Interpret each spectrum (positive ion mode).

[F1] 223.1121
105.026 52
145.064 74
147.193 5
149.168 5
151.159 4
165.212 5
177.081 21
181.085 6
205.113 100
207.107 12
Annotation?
Composition C16H15O+; not identified further. This scan alone may not settle the call. Much of the strong signal is not assigned to this ion. Retention 20.0 min.

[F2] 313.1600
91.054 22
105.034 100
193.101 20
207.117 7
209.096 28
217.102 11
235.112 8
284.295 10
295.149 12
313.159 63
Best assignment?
Likely formula C23H20O ([M+H]+, ion C23H21O+). (p = 0.86). Retention 21.0 min.
Assigned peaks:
- 313.159 = C23H21O+ (precursor)
- 295.149 = C23H19+ (loss of H2O)
- 235.112 = C17H15O+ (loss of C6H6)
- 217.102 = C17H13+ (loss of C6H8O)
- 209.096 = C15H13O+
- 207.117 = C16H15+
- 193.101 = C15H13+
- 105.034 = C7H5O+
- 91.054 = C7H7+
Chance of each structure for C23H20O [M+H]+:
- 1,3,5-triphenylpent-2-en-1-one, O=C(C=C(CCc1ccccc1)c1ccccc1)c1ccccc1: 19%
- 2-benzyl-1,4-diphenylbut-3-en-1-one, O=C(c1ccccc1)C(C=Cc1ccccc1)Cc1ccccc1: 8%
- [(2R,3R)-2,3-diphenylcyclobutyl]-phenylmethanone, O=C(c1ccccc1)C1CC(c2ccccc2)C1c1ccccc1: 3%
- not listed: 70%

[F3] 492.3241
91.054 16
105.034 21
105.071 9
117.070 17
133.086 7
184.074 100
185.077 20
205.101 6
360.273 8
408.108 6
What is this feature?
Ion formula probably C28H47NO4P+. Another ion of the same compound would help confirm this. (p = 0.88). Retention 20.5 min.
Assigned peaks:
- 205.101 = C16H13+
- 184.074 = C5H15NO4P+
- 117.070 = C9H9+
- 105.071 = C8H9+
- 105.034 = C7H5O+
- 91.054 = C7H7+

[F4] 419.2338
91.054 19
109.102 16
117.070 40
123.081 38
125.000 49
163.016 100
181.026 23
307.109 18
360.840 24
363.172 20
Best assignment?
Ranked ion formulas (unconfirmed): C24H36O4P+, score 0.12. Precursor loses C4H8 to 363.172. Fragments with one fitting formula: 123.081 C8H11O+, 117.070 C9H9+, 109.102 C8H13+, 91.054 C7H7+. Commonly read as 91.054 (benzyl or tropylium), though other structures fit. Retention 21.1 min.

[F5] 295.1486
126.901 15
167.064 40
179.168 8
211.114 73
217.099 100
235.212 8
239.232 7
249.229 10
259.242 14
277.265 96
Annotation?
Ion formula probably C23H19+. This scan alone may not settle the call. Much of the strong signal is not assigned to this ion. Retention 20.7 min.

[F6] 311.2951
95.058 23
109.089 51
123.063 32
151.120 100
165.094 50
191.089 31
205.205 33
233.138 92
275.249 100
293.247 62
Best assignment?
Ion formula probably C20H39O2+. Much of the strong signal is not assigned to this ion. Retention 20.8 min.

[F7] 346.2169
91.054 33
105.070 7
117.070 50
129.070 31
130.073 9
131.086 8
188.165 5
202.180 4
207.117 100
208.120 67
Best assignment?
Ion formula probably C24H28NO+. (p = 0.60). Retention 21.2 min.
Assigned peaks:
- 207.117 = C16H15+
- 131.086 = C10H11+
- 129.070 = C10H9+
- 117.070 = C9H9+
- 105.070 = C8H9+
- 91.054 = C7H7+

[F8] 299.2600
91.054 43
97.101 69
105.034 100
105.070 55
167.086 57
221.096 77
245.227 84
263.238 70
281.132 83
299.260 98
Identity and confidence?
Precursor loses 2 H2O to 263.238. Fragments with one fitting formula: 97.101 C7H13+, 91.054 C7H7+. Commonly read as 91.054 (benzyl or tropylium), though other structures fit. Retention 20.1 min.

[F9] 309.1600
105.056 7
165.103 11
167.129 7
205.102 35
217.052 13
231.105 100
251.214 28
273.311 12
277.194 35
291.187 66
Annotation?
Likely formula C19H20N2O2 ([M+H]+, ion C19H21N2O2+). Retention 20.9 min.

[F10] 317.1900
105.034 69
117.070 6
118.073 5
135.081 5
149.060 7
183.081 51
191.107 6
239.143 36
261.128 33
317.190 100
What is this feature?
Likely formula C23H24O ([M+H]+, ion C23H25O+). (p = 0.80). Retention 21.4 min.
Assigned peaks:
- 317.190 = C23H25O+ (precursor)
- 261.128 = C19H17O+ (loss of C4H8)
- 239.143 = C17H19O+ (loss of C6H6)
- 183.081 = C13H11O+
- 135.081 = C9H11O+
- 117.070 = C9H9+
- 105.034 = C7H5O+
Chance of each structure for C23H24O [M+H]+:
- CC1=C(c2ccc(C(C)(C)C)cc2C(=O)c2ccccc2)CC=C1: 14%
- CC1=CCC(c2ccc(C(C)(C)C)cc2C(=O)c2ccccc2)=C1: 6%
- CC1=CC(c2ccc(C(C)(C)C)cc2C(=O)c2ccccc2)C=C1: 3%
- not listed: 77%

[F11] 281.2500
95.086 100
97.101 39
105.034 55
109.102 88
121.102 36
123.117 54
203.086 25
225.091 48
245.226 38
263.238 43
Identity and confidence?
No annotation. Retention 19.8 min.

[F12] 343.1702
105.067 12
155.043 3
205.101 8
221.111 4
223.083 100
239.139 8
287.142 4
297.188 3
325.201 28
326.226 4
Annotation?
Ion formula probably C24H23O2+. This scan alone may not settle the call. Much of the strong signal is not assigned to this ion. Retention 20.7 min.

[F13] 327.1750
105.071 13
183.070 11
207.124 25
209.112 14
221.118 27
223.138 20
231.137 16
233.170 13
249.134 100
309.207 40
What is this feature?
Composition C24H23O+; not identified further. This scan alone may not settle the call. Much of the strong signal is not assigned to this ion. Retention 19.8 min.

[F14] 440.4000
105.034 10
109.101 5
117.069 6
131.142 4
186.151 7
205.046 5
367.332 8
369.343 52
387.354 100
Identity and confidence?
Fragments with one fitting formula: 117.069 C9H9+, 109.101 C8H13+. Retention 21.8 min.

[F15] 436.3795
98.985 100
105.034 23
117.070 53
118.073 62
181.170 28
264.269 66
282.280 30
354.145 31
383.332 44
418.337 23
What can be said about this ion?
Ion formula probably C27H50NO3+. This scan alone may not settle the call. Retention 21.2 min.

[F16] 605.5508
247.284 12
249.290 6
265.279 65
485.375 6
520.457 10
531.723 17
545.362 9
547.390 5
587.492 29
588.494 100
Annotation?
Composition C39H73O4+; not identified further. This scan alone may not settle the call. Retention 20.3 min.

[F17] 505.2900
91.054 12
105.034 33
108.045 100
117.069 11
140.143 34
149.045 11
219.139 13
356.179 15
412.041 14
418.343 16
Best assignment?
Ranked ion formulas (unconfirmed): C27H41N2O7+, score 0.13. Fragments with one fitting formula: 140.143 C9H18N+, 117.069 C9H9+, 108.045 C6H6NO+, 91.054 C7H7+. Retention 20.2 min.

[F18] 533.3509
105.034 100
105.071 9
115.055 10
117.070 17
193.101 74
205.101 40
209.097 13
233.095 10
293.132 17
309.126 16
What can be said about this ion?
Fragments with one fitting formula: 117.070 C9H9+, 115.055 C9H7+, 105.071 C8H9+. Retention 20.4 min.

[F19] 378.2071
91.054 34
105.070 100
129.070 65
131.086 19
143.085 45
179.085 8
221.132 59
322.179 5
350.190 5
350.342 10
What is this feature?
Likely formula C24H24O3 ([M+NH4]+, ion C24H28NO3+). (p = 0.71). Retention 20.9 min.
Assigned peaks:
- 221.132 = C17H17+
- 143.085 = C11H11+
- 131.086 = C10H11+
- 129.070 = C10H9+
- 105.070 = C8H9+
- 91.054 = C7H7+

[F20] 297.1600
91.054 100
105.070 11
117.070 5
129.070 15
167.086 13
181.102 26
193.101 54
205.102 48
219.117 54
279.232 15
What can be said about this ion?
Fragments with one fitting formula: 129.070 C10H9+, 105.070 C8H9+, 91.054 C7H7+. Commonly read as 91.054 (benzyl or tropylium), though other structures fit. Retention 20.2 min.

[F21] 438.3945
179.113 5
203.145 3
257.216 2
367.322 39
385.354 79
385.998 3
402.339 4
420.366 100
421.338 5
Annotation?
Ion formula probably C27H52NO3+. (p = 0.85). Retention 21.6 min.
Assigned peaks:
- 367.322 = C23H43O3+ (loss of C4H9N)

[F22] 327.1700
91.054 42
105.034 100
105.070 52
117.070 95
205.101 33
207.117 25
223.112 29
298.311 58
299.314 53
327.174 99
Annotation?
Fragments with one fitting formula: 117.070 C9H9+, 105.070 C8H9+, 91.054 C7H7+. Commonly read as 91.054 (benzyl or tropylium), though other structures fit. Retention 20.9 min.

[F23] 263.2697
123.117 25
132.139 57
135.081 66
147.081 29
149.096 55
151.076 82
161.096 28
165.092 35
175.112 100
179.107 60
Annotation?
Ion formula probably C14H35N2O2+. The call may need more than this one scan. Much of the strong signal is not assigned to this ion. Retention 20.8 min.

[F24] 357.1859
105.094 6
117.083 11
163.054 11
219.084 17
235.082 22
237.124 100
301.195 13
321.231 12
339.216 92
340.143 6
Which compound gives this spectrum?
Composition C25H25O2+; not identified further. This scan alone may not settle the call. Much of the strong signal is not assigned to this ion. Retention 19.9 min.

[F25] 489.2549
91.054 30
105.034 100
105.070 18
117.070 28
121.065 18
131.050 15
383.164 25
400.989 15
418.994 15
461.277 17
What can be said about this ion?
Fragments with one fitting formula: 117.070 C9H9+, 105.070 C8H9+, 91.054 C7H7+. Commonly read as 91.054 (benzyl or tropylium), though other structures fit. Retention 20.2 min.

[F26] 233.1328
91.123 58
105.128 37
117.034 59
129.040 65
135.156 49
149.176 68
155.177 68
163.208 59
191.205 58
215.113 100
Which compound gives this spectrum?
Composition C18H17+; not identified further. This scan alone may not settle the call. Much of the strong signal is not assigned to this ion. Retention 20.0 min.

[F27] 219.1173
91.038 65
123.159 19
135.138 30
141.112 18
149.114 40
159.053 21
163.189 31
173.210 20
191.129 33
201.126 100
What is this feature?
Ion formula probably C17H15+. Another ion of the same compound would help confirm this. Much of the strong signal is not assigned to this ion. Retention 20.1 min.

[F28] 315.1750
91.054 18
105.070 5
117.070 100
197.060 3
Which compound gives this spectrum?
Likely formula C23H22O ([M+H]+, ion C23H23O+). (p = 0.71). Retention 20.0 min.
Assigned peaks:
- 117.070 = C9H9+
- 105.070 = C8H9+
- 91.054 = C7H7+
Chance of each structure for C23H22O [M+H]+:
- 1,2,5-triphenylpent-4-en-1-ol, OC(c1ccccc1)C(CC=Cc1ccccc1)c1ccccc1: 18%
- 1,2,5-triphenylpentan-3-one, O=C(CCc1ccccc1)C(Cc1ccccc1)c1ccccc1: 4%
- OC(CCC=Cc1ccccc1)(c1ccccc1)c1ccccc1 (in silico): 3%
- not listed: 75%

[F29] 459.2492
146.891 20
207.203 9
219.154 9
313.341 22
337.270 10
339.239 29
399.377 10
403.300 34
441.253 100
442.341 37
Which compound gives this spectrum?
Ion formula probably C21H41NaO7P+. This scan alone may not settle the call. Retention 21.4 min.

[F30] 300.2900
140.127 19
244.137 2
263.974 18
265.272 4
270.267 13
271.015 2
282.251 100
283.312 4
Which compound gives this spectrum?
Composition C18H38NO2+; not identified further. Much of the strong signal is not assigned to this ion. Retention 21.1 min.

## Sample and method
Source: Homo sapiens
Mass spectrometer: LTQ Orbitrap Velos
Preparation in this study: MPLEx chloroform/methanol extraction of cells; lipid (organic) phase dried and analysed by reversed-phase LC-MS/MS on LTQ Orbitrap Velos, positive mode, HSS T3 column.
Sample metadata: extract: MPLEx chloroform/methanol, lipid phase; method: lipidomics, positive mode, LC-MS/MS, LTQ Orbitrap Velos; material: primary human airway epithelial cells; time: 48 h; treatment: icMERS-CoV infection
Dataset: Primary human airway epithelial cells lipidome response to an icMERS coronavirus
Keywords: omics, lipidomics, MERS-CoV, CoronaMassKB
